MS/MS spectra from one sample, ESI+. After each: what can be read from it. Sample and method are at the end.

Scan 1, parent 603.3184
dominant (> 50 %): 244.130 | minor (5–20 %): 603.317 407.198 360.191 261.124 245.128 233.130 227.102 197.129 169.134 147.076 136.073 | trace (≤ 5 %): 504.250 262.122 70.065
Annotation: Likely CC(C)C(N)C(=O)N1CCCC1C(=O)NC(Cc1ccc(O)cc1)C(=O)N1CCCC1C(=O)NC(CCC(N)=O)C(=O)O or a close isomer (C29H42N6O8, [M+H]+). RT = 2.1 min.
Peak assignments: 147.076 = C5H11N2O3+; 169.134 = C9H17N2O+; 197.129 = C10H17N2O2+; 233.130 = C13H17N2O2+; 244.130 = C10H18N3O4+; 245.128 = C14H17N2O2+; 261.124 = C14H17N2O3+; 407.198 = C24H27N2O4+; 504.250 = C24H34N5O7+ loss of C5H9NO; 603.317 = C29H43N6O8+ precursor
Possible structures for C29H42N6O8 [M+H]+ (probability): CC(C)C(N)C(=O)N1CCCC1C(=O)NC(Cc1ccc(O)cc1)C(=O)N1CCCC1C(=O)NC(CCC(N)=O)C(=O)O 0.77; something else 0.23

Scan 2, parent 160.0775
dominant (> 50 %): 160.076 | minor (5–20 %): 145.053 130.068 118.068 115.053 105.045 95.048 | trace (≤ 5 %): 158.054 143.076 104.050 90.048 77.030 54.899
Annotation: Best ion formula, uncertain: C10H10NO+. A better scan would help confirm this. RT = 2.1 min

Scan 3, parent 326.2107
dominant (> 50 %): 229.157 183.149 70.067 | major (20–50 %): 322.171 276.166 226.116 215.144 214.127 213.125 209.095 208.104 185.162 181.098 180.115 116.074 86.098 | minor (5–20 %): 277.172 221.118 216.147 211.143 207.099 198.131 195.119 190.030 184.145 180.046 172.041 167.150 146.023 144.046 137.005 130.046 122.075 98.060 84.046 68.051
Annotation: Best ion formula, uncertain: C16H28N3O4+. A better scan would help confirm this. RT = 2.2 min.
Peak assignments: 68.051 = C4H6N+; 70.067 = C4H8N+; 84.046 = C4H6NO+; 86.098 = C5H12N+; 98.060 = C5H8NO+; 144.046 = C9H6NO+; 172.041 = C10H6NO2+; 181.098 = C9H13N2O2+; 183.149 = C10H19N2O+; 184.145 = C9H18N3O+; 195.119 = C15H15+; 211.143 = C11H19N2O2+; 215.144 = C15H19O+; 221.118 = C13H17O3+; 226.116 = C10H16N3O3+
Possible structures for C16H27N3O4 [M+H]+ (probability): Ile-Pro-Pro, CCC(C)C(N)C(=O)N1CCCC1C(=O)N1CCCC1C(=O)O 0.22; Leu-Pro-Pro, CC(C)CC(N)C(=O)N1CCCC1C(=O)N1CCCC1C(=O)O 0.18; Pro-Ile-Pro, CCC(C)C(NC(=O)C1CCCN1)C(=O)N1CCCC1C(=O)O 0.05; Pro-Leu-Pro, CC(C)CC(NC(=O)C1CCCN1)C(=O)N1CCCC1C(=O)O 0.04; something else 0.51

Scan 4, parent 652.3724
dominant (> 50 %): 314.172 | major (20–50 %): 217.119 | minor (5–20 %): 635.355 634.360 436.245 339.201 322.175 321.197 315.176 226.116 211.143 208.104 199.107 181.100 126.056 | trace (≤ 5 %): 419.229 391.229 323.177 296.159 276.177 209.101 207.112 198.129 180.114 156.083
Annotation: C30H50N7O9+; most likely C30H49N7O9 as [M+H]+. No structure assigned. Class: Polypeptides. RT = 2.2 min.
Peak assignments: 126.056 = C6H8NO2+; 181.100 = C14H13+; 199.107 = C9H15N2O3+; 208.104 = C5H14N5O4+; 211.143 = C11H19N2O2+; 226.116 = C5H16N5O5+; 321.197 = C21H25N2O+; 634.360 = C30H48N7O8+ loss of H2O
Possible structures for C30H49N7O9 [M+H]+ (probability): CC(C)CC(NC(=O)C1CCCN1C(=O)C(N)CCC(N)=O)C(=O)N1CCCC1C(=O)N1CCCC1C(=O)NC(C(=O)O)C(C)O (in silico) 0.13; something else 0.87

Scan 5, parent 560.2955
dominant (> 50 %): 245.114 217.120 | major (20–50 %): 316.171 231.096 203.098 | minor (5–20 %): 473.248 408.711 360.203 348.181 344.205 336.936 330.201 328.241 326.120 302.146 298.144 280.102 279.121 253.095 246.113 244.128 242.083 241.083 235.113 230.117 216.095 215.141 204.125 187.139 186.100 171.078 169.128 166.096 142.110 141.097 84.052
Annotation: C24H42N5O10+; most likely C24H41N5O10 as [M+H]+. No structure assigned. A better scan would help confirm this. RT = 2.2 min.
Peak assignments: 142.110 = C5H12N5+; 166.096 = C8H12N3O+; 171.078 = C7H11N2O3+; 204.125 = C10H14N5+; 217.120 = C9H17N2O4+; 230.117 = C14H16NO2+; 231.096 = C9H15N2O5+; 235.113 = C17H15O+; 241.083 = C10H13N2O5+; 244.128 = C10H18N3O4+; 246.113 = C14H16NO3+; 298.144 = C18H20NO3+; 316.171 = C10H26N3O8+; 328.241 = C20H30N3O+; 348.181 = C19H26NO5+; 360.203 = C17H30NO7+; 473.248 = C22H37N2O9+ loss of C2H5N3O
Possible structures for C24H41N5O10 [M+H]+ (probability): CCC(C)C(NC(=O)C(CCC(=O)O)NC(=O)C(N)C(C)O)C(=O)N1CCCC1C(=O)NC(C(=O)O)C(C)O (in silico) 0.11; CC(C)CC(NC(=O)C(CCC(=O)O)NC(=O)C(N)C(C)O)C(=O)N1CCCC1C(=O)NC(C(=O)O)C(C)O (in silico) 0.07; something else 0.82

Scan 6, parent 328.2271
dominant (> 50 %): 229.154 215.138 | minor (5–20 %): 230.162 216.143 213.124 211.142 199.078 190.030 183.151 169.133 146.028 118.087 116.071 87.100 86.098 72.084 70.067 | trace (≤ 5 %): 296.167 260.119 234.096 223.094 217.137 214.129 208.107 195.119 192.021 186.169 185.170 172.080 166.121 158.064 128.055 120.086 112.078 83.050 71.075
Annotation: Best ion formula, uncertain: C16H30N3O4+. A better scan would help confirm this. RT = 2.3 min.
Peak assignments: 70.067 = C4H8N+; 83.050 = C5H7O+; 86.098 = C5H12N+; 116.071 = C5H10NO2+; 118.087 = C5H12NO2+; 169.133 = C9H17N2O+; 183.151 = C10H19N2O+; 211.142 = C11H19N2O2+; 213.124 = C10H17N2O3+; 215.138 = C10H19N2O3+; 229.154 = C11H21N2O3+ loss of C5H9NO
Possible structures for C16H29N3O4 [M+H]+ (probability): Ile-Pro-Val, CCC(C)C(N)C(=O)N1CCCC1C(=O)NC(C(=O)O)C(C)C 0.15; CCC(C)C(NC(=O)C1CCCN1C(=O)C(N)C(C)C)C(=O)O 0.08; Leu-Pro-Val, CC(C)CC(N)C(=O)N1CCCC1C(=O)NC(C(=O)O)C(C)C 0.05; Diprotin B, CC(C)CC(NC(=O)C1CCCN1C(=O)C(N)C(C)C)C(=O)O 0.04; something else 0.68

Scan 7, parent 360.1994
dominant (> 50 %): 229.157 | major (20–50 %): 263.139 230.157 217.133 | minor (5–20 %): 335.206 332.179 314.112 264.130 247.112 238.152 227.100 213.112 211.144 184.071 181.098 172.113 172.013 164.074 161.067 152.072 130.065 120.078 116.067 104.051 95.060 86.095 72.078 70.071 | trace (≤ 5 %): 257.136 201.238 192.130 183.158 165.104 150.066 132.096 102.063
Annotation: Best ion formula, uncertain: C16H30N3O4S+. A better scan would help confirm this. RT = 2.3 min.
Peak assignments: 86.095 = C5H12N+; 95.060 = C5H7N2+; 104.051 = C4H10NS+; 130.065 = C9H8N+; 150.066 = C7H8N3O+; 152.072 = C8H10NO2+; 164.074 = C6H14NO2S+; 181.098 = C9H13N2O2+; 184.071 = C7H10N3O3+; 211.144 = C11H19N2O2+; 213.112 = C11H17O4+; 217.133 = C13H17N2O+; 227.100 = C10H15N2O4+; 230.157 = C12H24NOS+; 238.152 = C12H20N3O2+
Possible structures for C16H29N3O4S [M+H]+ (probability): Met-Pro-Ile, CCC(C)C(NC(=O)C1CCCN1C(=O)C(N)CCSC)C(=O)O 0.17; CSCCC(N)C(=O)N1CCC(C(=O)NC(C(=O)O)C(C)C)CC1 0.11; Met-Pro-Leu, CSCCC(N)C(=O)N1CCCC1C(=O)NC(CC(C)C)C(=O)O 0.05; something else 0.67

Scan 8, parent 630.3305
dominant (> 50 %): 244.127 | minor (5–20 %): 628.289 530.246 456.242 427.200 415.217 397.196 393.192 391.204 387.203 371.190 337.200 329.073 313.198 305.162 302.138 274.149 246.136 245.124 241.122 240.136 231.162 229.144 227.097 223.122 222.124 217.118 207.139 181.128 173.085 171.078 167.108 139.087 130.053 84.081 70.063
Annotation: Best ion formula, uncertain: C30H44N7O8+. A better scan would help confirm this. RT = 2.3 min.
Peak assignments: 70.063 = C4H8N+; 84.081 = C5H10N+; 139.087 = C7H11N2O+; 167.108 = C10H15O2+; 171.078 = C7H11N2O3+; 181.128 = C5H17N4O3+; 207.139 = C13H19O2+; 222.124 = C11H16N3O2+; 223.122 = C15H15N2+; 227.097 = C5H15N4O6+; 231.162 = C13H19N4+; 245.124 = C9H17N4O4+; 415.217 = C18H31N4O7+
Possible structures for C30H43N7O8 [M+H]+ (probability): NCCCCC(NC(=O)C1CCC(=O)N1)C(=O)NC(Cc1ccccc1)C(=O)N1CCCC1C(=O)NC(CCC(N)=O)C(=O)O (in silico) 0.11; something else 0.89

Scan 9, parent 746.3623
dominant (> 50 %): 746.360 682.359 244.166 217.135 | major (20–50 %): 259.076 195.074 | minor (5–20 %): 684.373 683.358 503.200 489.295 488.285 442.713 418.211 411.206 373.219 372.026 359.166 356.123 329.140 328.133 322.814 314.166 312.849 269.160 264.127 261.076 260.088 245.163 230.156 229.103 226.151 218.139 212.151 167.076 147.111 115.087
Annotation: Best ion formula, uncertain: C35H52N7O9S+. A better scan would help confirm this. RT = 2.4 min.
Peak assignments: 115.087 = C5H11N2O+; 212.151 = C9H18N5O+; 226.151 = C6H20N5O4+; 244.166 = C11H22N3O3+; 684.373 = C34H50N7O8+ loss of CH2OS; 746.360 = C35H52N7O9S+ precursor
Possible structures for C35H51N7O9S [M+H]+ (probability): CS(=O)CCC(NC(=O)C1CCC(=O)N1)C(=O)N1CCCC1C(=O)NC(Cc1ccccc1)C(=O)N1CCCC1C(=O)NC(CCCCN)C(=O)O (in silico) 0.12; something else 0.88

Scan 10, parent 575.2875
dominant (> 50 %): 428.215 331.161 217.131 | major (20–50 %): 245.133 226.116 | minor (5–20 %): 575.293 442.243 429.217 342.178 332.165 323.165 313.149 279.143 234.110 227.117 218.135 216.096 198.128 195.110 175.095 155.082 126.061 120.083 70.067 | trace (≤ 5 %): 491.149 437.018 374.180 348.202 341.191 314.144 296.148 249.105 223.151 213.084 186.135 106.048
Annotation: [M+H]+ of C27H38N6O8; a weak lead is NC(=O)CCC(NC(=O)C1CCCN1C(=O)C1CCCN1C(=O)C(N)Cc1ccccc1)C(=O)NC(CO)C(=O)O or something close to it. A better scan would help confirm this. RT = 2.4 min.
Peak assignments: 70.067 = C4H8N+; 155.082 = C7H11N2O2+; 186.135 = C7H16N5O+; 195.110 = C5H15N4O4+; 198.128 = C14H16N+; 213.084 = C4H13N4O6+; 223.151 = C6H19N6O3+; 314.144 = C12H20N5O5+
Possible structures for C27H38N6O8 [M+H]+ (probability): NC(=O)CCC(NC(=O)C1CCCN1C(=O)C1CCCN1C(=O)C(N)Cc1ccccc1)C(=O)NC(CO)C(=O)O 0.59; something else 0.41

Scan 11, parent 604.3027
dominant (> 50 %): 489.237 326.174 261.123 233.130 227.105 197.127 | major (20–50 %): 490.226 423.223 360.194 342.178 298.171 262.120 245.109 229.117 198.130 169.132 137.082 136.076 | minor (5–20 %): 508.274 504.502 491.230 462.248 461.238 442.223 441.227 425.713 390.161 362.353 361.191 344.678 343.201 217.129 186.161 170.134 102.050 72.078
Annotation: [M+H]+ of C29H41N5O9; a weak lead is beta-casochemotide-1, CC(C)C(NC(=O)C1CCCN1C(=O)C(N)Cc1ccc(O)cc1)C(=O)NC(CCC(=O)O)C(=O)N1CCCC1C(=O)O or something close to it. RT = 2.4 min.
Peak assignments: 136.076 = C8H10NO+; 186.161 = C9H20N3O+; 217.129 = C8H17N4O3+; 229.117 = C10H17N2O4+; 261.123 = C14H17N2O3+; 298.171 = C9H24N5O6+; 390.161 = C14H24N5O8+; 489.237 = C24H33N4O7+; 490.226 = C23H32N5O7+; 508.274 = C24H38N5O7+ loss of C5H4O2
Possible structures for C29H41N5O9 [M+H]+ (probability): beta-casochemotide-1, CC(C)C(NC(=O)C1CCCN1C(=O)C(N)Cc1ccc(O)cc1)C(=O)NC(CCC(=O)O)C(=O)N1CCCC1C(=O)O 0.68; something else 0.32

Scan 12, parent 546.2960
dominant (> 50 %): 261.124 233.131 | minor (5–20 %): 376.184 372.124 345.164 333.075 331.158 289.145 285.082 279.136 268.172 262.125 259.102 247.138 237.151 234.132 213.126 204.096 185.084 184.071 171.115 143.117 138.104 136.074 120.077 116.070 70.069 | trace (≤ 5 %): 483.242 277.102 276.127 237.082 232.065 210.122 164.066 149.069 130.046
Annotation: [M+H]+ of C27H39N5O7; a weak lead is CC(N)C(=O)NC(C(=O)N1CCCC1C(=O)NC(Cc1ccc(O)cc1)C(=O)N1CCCC1C(=O)O)C(C)C or something close to it. RT = 2.4 min.
Peak assignments: 116.070 = C5H10NO2+; 120.077 = C3H10N3O2+; 143.117 = C7H15N2O+; 164.066 = C4H10N3O4+; 171.115 = C13H15+; 184.071 = C7H10N3O3+; 204.096 = C7H14N3O4+; 210.122 = C10H16N3O2+; 213.126 = C15H17O+; 237.082 = C6H13N4O6+; 247.138 = C9H19N4O4+; 259.102 = C9H15N4O5+; 268.172 = C18H22NO+; 285.082 = C10H13N4O6+; 331.158 = C13H23N4O6+; 333.075 = C15H13N2O7+; 345.164 = C15H25N2O7+
Possible structures for C27H39N5O7 [M+H]+ (probability): CC(N)C(=O)NC(C(=O)N1CCCC1C(=O)NC(Cc1ccc(O)cc1)C(=O)N1CCCC1C(=O)O)C(C)C 0.58; something else 0.42

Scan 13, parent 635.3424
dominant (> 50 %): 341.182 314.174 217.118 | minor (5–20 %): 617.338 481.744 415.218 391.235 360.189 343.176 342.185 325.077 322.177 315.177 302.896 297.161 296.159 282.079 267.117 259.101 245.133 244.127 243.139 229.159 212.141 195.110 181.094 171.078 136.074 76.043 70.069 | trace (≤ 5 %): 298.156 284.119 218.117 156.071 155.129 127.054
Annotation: Best ion formula, uncertain: C30H47N6O9+. A better scan would help confirm this. RT = 2.4 min.
Peak assignments: 127.054 = C10H7+; 155.129 = C7H15N4+; 195.110 = C5H15N4O4+; 218.117 = C13H16NO2+; 229.159 = C16H21O+

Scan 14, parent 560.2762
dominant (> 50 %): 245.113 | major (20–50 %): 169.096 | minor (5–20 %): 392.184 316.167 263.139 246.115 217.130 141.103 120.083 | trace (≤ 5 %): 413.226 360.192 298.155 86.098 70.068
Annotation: Likely CC(N)C(=O)N1CCCC1C(=O)NC(Cc1ccccc1)C(=O)N1CCCC1C(=O)NC(CCC(=O)O)C(=O)O or a close isomer (C27H37N5O8, [M+H]+). RT = 2.4 min.
Peak assignments: 141.103 = C7H13N2O+; 169.096 = C8H13N2O2+; 217.130 = C8H17N4O3+; 245.113 = C10H17N2O5+; 263.139 = C14H19N2O3+
Possible structures for C27H37N5O8 [M+H]+ (probability): CC(N)C(=O)N1CCCC1C(=O)NC(Cc1ccccc1)C(=O)N1CCCC1C(=O)NC(CCC(=O)O)C(=O)O 0.76; something else 0.24

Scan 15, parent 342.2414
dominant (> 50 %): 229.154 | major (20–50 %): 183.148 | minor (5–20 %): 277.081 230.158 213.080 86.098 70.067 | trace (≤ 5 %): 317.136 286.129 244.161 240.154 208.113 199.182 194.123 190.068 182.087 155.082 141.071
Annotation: C17H32N3O4+; most likely C17H31N3O4 as [M+H]+. No structure assigned. A better scan would help confirm this. RT = 2.5 min.
Peak assignments: 86.098 = C5H12N+; 183.148 = C10H19N2O+; 229.154 = C11H21N2O3+
Possible structures for C17H31N3O4 [M+H]+ (probability): diprotin A, CCC(C)C(N)C(=O)N1CCCC1C(=O)NC(C(=O)O)C(C)CC 0.29; CCC(C)C(N)C(=O)N1CCC(C(=O)NC(C(=O)O)C(C)C)CC1 0.07; CC(C)CC(N)C(=O)N1CCC(C(=O)NC(C(=O)O)C(C)C)CC1 0.04; Ile-Pro-Leu, CCC(C)C(N)C(=O)N1CCCC1C(=O)NC(CC(C)C)C(=O)O 0.03; something else 0.57

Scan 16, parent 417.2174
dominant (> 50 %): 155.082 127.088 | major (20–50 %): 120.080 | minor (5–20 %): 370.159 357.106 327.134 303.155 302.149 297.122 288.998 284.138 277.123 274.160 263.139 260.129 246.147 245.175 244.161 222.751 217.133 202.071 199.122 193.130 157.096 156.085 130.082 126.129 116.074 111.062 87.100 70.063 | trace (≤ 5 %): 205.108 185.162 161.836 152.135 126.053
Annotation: C21H29N4O5+; most likely C21H28N4O5 as [M+H]+. No structure assigned. A better scan would help confirm this. RT = 2.5 min.
Peak assignments: 70.063 = C4H8N+; 120.080 = C8H10N+; 126.129 = C8H16N+; 127.088 = C6H11N2O+; 155.082 = C7H11N2O2+; 157.096 = C7H13N2O2+; 193.130 = C6H17N4O3+; 199.122 = C13H15N2+; 202.071 = C8H12NO5+; 217.133 = C13H17N2O+; 260.129 = C15H18NO3+; 263.139 = C14H19N2O3+; 274.160 = C20H20N+; 277.123 = C19H17O2+; 284.138 = C16H18N3O2+; 302.149 = C16H20N3O3+; 327.134 = C18H19N2O4+ loss of C3H10N2O
Possible structures for C21H28N4O5 [M+H]+ (probability): NC(Cc1ccccc1)C(=O)N1CCCC1C(=O)NCC(=O)N1CCCC1C(=O)O 0.15; NCC(=O)N1CCCC1C(=O)NC(Cc1ccccc1)C(=O)N1CCCC1C(=O)O (in silico) 0.03; O=C(CNC(=O)C1CCCN1)NC(Cc1ccccc1)C(=O)N1CCCC1C(=O)O (in silico) 0.03; something else 0.79

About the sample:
Source: Pseudomonas aeruginosa
Acquired on: microTOF LC
Strain: PA14
Extract: ethyl acetate/methanol
Genotype: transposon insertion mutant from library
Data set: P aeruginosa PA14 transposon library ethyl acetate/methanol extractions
Keywords: proteomics
MassIVE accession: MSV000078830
